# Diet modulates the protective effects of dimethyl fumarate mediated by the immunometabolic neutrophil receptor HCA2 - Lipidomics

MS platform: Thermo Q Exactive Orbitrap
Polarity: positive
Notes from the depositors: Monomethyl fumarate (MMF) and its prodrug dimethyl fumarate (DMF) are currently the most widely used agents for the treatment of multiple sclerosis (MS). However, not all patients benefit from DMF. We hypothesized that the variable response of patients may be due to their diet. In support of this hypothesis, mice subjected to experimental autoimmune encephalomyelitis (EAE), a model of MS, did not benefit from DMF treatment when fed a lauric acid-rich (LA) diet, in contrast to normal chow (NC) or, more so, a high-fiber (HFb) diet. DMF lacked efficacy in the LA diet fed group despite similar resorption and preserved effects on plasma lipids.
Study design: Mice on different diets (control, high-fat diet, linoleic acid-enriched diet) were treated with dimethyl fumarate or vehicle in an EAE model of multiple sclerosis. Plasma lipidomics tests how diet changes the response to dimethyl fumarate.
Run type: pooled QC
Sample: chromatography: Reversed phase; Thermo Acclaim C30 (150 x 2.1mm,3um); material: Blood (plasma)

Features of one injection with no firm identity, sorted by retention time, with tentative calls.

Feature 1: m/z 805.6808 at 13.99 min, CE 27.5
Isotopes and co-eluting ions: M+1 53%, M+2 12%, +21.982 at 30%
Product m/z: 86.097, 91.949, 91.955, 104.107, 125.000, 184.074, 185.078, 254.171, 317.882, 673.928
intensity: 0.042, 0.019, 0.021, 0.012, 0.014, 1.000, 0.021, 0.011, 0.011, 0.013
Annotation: Tentative composition C45H94N2O7P+. Estimated probability 0.74.
Peak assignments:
  86.097: C5H12N+
  184.074: C5H15NO4P+

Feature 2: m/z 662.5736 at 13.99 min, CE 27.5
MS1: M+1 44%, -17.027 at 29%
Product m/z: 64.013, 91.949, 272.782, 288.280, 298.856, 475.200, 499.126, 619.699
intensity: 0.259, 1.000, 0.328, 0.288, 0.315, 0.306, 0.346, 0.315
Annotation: Tentative composition C41H76NO5+. This scan alone may not settle the call. Much of the strong signal is not assigned to this ion.

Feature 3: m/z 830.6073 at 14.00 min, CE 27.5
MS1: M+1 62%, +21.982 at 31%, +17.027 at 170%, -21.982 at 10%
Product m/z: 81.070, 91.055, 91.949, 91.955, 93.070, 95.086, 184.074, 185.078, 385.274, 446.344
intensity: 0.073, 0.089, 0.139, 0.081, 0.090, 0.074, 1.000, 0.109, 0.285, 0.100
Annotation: Tentative composition C49H85NO7P+. Class: Glycerophospholipids. Estimated probability 0.81.
Peak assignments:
  81.070: C6H9+
  91.055: C7H7+
  93.070: C7H9+
  95.086: C7H11+
  184.074: C5H15NO4P+
  446.344: C31H44NO+

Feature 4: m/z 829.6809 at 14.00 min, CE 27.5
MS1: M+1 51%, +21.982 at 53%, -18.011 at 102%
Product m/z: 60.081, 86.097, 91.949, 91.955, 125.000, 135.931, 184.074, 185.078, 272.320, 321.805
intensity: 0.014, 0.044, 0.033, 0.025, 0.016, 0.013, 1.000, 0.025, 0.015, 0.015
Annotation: Tentative composition C47H94N2O7P+. Estimated probability 0.64.
Peak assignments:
  86.097: C5H12N+
  184.074: C5H15NO4P+

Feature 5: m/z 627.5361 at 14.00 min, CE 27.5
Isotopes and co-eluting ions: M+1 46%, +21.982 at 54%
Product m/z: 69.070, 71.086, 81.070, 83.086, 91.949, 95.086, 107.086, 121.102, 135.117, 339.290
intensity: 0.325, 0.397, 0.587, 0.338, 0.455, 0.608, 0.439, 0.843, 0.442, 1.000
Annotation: Tentative composition C41H71O4+.
Peak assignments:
  69.070: C5H9+
  71.086: C5H11+
  81.070: C6H9+
  83.086: C6H11+
  95.086: C7H11+
  107.086: C8H11+
  121.102: C9H13+
  135.117: C10H15+
  339.290: C21H39O3+

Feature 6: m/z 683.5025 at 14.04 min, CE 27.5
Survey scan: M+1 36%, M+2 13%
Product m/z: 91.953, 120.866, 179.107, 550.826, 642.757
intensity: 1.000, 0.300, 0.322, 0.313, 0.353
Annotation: Likely inorganic or metal-containing ion. Estimated probability 0.65.

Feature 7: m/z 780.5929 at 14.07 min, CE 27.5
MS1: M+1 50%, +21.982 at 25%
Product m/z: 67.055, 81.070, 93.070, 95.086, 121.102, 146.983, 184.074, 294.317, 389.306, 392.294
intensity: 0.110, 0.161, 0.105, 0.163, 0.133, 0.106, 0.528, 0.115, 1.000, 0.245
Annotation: Ion formula C45H83NO7P+; adduct and structure open. Class: Glycerophospholipids. This scan alone may not settle the call. Estimated probability 0.98.
Peak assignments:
  67.055: C5H7+
  81.070: C6H9+
  93.070: C7H9+
  95.086: C7H11+
  121.102: C9H13+
  184.074: C5H15NO4P+
  294.317: C20H40N+
  389.306: C25H41O3+

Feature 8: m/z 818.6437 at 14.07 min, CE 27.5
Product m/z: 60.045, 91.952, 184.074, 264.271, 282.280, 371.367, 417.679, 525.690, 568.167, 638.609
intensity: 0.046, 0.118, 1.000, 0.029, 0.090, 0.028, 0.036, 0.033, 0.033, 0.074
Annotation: Tentative composition C47H90NNaO6P+. This ion alone may not settle the call. Estimated probability 0.82. The spectrum may be mixed.
Peak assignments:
  60.045: C2H6NO+
  282.280: C18H36NO+

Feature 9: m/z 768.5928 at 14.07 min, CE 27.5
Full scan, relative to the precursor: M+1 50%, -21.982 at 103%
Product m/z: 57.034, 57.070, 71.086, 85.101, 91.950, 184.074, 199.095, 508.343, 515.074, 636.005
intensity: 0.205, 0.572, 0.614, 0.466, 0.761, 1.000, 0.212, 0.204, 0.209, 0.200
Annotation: By mass alone: 85.101 C6H13+, 71.086 C5H11+, 57.070 C4H9+, 57.034 C3H5O+. No confident formula. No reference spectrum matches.

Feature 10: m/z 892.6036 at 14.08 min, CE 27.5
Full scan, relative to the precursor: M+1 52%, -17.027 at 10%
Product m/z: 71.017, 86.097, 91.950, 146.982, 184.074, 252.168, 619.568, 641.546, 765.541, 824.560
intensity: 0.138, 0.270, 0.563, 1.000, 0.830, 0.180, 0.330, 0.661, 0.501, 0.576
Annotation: Tentative composition C48H88NNaO10P+. This ion alone may not settle the call. Estimated probability 0.64.
Peak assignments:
  86.097: C5H12N+
  146.982: C2H5NaO4P+

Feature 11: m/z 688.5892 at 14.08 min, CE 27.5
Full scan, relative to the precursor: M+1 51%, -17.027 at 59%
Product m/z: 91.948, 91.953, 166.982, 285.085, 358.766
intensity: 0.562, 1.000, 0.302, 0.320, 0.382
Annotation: Likely inorganic or metal-containing ion. Estimated probability 0.65.

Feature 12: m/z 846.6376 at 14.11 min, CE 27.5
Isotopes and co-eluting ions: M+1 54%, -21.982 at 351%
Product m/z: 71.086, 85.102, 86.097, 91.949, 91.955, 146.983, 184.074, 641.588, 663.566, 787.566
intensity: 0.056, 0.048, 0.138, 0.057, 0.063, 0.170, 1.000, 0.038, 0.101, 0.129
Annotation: Ion C50H89NO7P+, likely [M+H]+ of C50H88NO7P; structure open. Class: Glycerophospholipids. This scan alone may not settle the call. Estimated probability 0.93.
Peak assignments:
  71.086: C5H11+
  85.102: C6H13+
  86.097: C5H12N+
  184.074: C5H15NO4P+
  787.566: C47H80O7P+ (loss of C3H9N)

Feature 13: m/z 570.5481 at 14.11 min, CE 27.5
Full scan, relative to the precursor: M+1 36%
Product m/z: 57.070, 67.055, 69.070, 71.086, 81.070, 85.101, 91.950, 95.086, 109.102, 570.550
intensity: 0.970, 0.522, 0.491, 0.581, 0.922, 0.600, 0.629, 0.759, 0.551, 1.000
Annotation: By mass alone: 109.102 C8H13+, 95.086 C7H11+, 85.101 C6H13+, 81.070 C6H9+, 71.086 C5H11+, 69.070 C5H9+, 67.055 C5H7+, 57.070 C4H9+. Formula candidates: C35H72NO4+ (score 0.31, explains 72%). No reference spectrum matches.

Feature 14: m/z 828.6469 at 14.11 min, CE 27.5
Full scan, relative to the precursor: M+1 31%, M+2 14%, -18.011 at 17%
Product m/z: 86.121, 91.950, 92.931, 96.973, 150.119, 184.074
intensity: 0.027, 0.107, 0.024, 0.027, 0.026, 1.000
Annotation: Tentative composition C47H91NO8P+. Class: Glycerophospholipids. Estimated probability 0.85.
Peak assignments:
  184.074: C5H15NO4P+

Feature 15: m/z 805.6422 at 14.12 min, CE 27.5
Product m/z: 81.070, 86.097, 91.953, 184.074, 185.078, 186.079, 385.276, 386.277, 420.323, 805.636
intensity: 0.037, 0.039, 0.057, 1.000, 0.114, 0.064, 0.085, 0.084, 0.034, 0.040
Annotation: Tentatively the lipid PC 36:1 (C44H86NO8P, [M+NH4]+). This ion alone may not settle the call. Estimated probability 0.56. The spectrum may be mixed.
Peak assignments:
  184.074: C5H15NO4P+
